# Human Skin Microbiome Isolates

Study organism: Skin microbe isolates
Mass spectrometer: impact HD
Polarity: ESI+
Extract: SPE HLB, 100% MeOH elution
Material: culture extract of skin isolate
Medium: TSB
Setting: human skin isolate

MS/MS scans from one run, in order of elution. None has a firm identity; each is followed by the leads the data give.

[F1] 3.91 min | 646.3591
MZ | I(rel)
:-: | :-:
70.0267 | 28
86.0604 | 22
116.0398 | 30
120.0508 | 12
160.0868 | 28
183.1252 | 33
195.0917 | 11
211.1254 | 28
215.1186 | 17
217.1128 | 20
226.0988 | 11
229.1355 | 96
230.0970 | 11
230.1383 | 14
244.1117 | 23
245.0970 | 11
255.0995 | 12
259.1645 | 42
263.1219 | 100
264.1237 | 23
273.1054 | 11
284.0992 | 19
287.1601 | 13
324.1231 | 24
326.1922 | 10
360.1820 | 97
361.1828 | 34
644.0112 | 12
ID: Fragments with one fitting formula: 160.0868 C9H10N3+, 86.0604 C4H8NO+.

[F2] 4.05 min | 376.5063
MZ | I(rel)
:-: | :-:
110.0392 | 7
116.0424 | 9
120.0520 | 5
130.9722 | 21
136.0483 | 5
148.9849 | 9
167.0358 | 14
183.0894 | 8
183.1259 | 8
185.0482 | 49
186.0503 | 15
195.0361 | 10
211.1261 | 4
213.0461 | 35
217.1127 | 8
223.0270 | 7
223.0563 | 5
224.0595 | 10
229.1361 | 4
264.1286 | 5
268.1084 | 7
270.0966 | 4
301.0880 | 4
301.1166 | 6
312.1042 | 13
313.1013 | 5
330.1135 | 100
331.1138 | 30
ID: Reads as inorganic or metal-containing ion. This scan alone may not settle the call. (p = 0.68)

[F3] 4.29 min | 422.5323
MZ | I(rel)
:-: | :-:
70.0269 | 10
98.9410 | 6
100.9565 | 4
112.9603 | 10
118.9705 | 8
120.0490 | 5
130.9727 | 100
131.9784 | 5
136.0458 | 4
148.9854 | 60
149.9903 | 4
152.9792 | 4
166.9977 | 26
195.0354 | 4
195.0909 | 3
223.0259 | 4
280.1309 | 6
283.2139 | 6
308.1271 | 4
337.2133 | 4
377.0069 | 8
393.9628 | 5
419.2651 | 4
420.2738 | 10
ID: Reads as inorganic or metal-containing ion. (p = 0.80)

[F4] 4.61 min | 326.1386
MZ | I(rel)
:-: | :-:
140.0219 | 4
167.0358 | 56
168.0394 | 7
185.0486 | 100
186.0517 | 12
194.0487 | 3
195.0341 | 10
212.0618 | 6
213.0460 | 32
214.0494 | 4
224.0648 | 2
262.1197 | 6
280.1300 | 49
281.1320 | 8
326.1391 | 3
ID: C19H20NO4+; most likely C19H19NO4 as [M+H]+. No structure assigned.

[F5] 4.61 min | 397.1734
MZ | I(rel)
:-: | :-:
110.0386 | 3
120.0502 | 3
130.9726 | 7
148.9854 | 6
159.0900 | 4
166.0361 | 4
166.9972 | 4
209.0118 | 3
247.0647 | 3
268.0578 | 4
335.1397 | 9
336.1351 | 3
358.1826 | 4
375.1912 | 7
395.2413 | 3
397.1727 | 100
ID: Best ion formula, uncertain: C20H26N2NaO5+. This scan alone may not settle the call.

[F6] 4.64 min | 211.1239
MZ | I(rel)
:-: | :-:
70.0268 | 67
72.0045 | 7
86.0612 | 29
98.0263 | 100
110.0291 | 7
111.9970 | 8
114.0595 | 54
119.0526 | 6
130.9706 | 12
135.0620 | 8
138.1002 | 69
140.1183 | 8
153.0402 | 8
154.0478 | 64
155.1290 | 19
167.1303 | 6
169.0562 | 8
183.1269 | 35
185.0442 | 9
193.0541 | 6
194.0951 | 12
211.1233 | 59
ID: Unassigned.

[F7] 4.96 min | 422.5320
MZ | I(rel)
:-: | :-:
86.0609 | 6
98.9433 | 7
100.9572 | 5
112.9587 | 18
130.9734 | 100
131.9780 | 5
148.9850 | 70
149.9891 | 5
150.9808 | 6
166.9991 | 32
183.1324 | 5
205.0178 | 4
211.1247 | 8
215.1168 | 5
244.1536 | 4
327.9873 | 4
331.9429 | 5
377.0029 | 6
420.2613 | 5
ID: Reads as inorganic or metal-containing ion. (p = 0.80)

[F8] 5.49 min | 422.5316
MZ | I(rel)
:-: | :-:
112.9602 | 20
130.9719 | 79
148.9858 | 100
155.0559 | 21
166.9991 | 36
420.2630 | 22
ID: Reads as inorganic or metal-containing ion. (p = 0.80)
